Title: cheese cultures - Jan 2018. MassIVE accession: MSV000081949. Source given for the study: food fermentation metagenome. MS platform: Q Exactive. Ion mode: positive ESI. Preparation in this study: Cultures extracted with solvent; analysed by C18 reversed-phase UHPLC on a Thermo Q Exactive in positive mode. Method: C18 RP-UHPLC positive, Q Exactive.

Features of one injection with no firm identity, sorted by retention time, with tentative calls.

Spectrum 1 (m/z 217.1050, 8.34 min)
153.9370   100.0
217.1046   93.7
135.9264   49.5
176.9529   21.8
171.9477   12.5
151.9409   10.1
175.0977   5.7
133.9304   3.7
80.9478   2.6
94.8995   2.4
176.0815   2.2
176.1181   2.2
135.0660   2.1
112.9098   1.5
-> Reads as inorganic or metal-containing ion. A better scan would help confirm this. Estimated probability 0.78.

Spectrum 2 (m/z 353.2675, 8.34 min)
353.2677   100.0 <precursor>
57.0704   52.1 <C4H9+>
81.0700   40.4 <C6H9+>
95.0856   39.9 <C7H11+>
135.1165   38.4 <C10H15+>
93.0700   35.3 <C7H9+>
83.0855   32.7 <C6H11+>
67.0545   32.6 <C5H7+>
109.1013   32.6 <C8H13+>
69.0702   31.6 <C5H9+>
107.0856   28.2 <C8H11+>
71.0856   22.1 <C5H11+>
97.1011   21.6 <C7H13+>
121.1012   19.4 <C9H13+>
-> Ion formula C21H37O4+; adduct and structure open. A better scan would help confirm this. Estimated probability 0.92.

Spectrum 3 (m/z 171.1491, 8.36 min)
171.1492   100.0 <precursor>
89.0709   93.4 <C3H9N2O+ loss of C6H10>
72.0446   59.1 <C3H6NO+ loss of C6H13N>
83.0856   16.1 <C6H11+ loss of C3H8N2O>
148.9769   14.4
130.9666   8.1
116.9719   7.1
84.0444   6.9 <C4H6NO+ loss of C5H13N>
88.9525   6.1
55.0546   5.6 <C4H7+>
130.0610   5.5
72.9374   5.5
130.1591   5.4
147.9697   2.6
-> [M+H]+ of C9H18N2O; best candidate, uncertain: 3-Cyclohexyl-1,1-dimethylurea, CN(C)C(=O)NC1CCCCC1. Estimated probability 0.58.
Candidates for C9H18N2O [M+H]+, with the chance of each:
- 3-Cyclohexyl-1,1-dimethylurea, CN(C)C(=O)NC1CCCCC1 0.58
- none of these 0.42

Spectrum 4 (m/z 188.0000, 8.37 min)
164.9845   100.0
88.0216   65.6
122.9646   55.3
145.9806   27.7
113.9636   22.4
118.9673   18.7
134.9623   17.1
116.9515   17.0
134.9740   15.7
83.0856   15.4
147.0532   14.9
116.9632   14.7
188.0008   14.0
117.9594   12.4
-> Reads as inorganic or metal-containing ion. Estimated probability 0.80.

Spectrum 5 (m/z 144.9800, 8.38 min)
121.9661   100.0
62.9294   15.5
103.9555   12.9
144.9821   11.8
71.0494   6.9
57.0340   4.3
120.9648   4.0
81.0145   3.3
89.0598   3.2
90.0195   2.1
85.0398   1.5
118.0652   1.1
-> Reads as inorganic or metal-containing ion. A better scan would help confirm this. Estimated probability 0.78.

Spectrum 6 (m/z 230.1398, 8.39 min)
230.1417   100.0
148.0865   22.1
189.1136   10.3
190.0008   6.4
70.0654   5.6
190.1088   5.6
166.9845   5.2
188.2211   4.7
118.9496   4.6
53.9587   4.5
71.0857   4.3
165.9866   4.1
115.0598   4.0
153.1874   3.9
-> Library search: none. Tentative formulas, best first: C12H16N5+ (39% of fragment height). Small ions: 148.0865 C8H10N3+, 71.0857 C5H11+, 70.0654 C4H8N+. Commonly read as 70.0654 (proline immonium), though other structures fit.

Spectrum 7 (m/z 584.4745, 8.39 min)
89.0597   100.0 <C4H9O2+>
133.0858   66.5 <C6H13O3+>
371.2276   18.7 <C16H35O9+>
177.1122   10.4 <C8H17O4+>
80.9482   6.4
575.4985   5.2
258.2981   5.0
288.2440   4.8
388.0908   4.7
107.0825   4.7
113.0803   3.9
101.0957   3.8
58.9755   3.7
-> Tentatively CCCCCCCCCCCCCCOCCOCCOCCOCCOCCOCCOCCOCCO or a related isomer (C30H62O9, [M+NH4]+). Likely class: Organooxygen compounds. Estimated probability 0.59.
Candidates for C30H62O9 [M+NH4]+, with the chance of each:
- CCCCCCCCCCCCCCOCCOCCOCCOCCOCCOCCOCCOCCO 0.59
- none of these 0.41

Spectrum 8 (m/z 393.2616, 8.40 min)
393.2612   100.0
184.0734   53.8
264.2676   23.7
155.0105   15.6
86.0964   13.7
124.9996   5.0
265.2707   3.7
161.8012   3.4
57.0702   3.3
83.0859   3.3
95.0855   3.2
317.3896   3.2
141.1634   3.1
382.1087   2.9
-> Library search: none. Formula: undetermined. Small ions: 141.1634 C10H21+, 95.0855 C7H11+, 86.0964 C5H12N+, 83.0859 C6H11+, 57.0702 C4H9+.
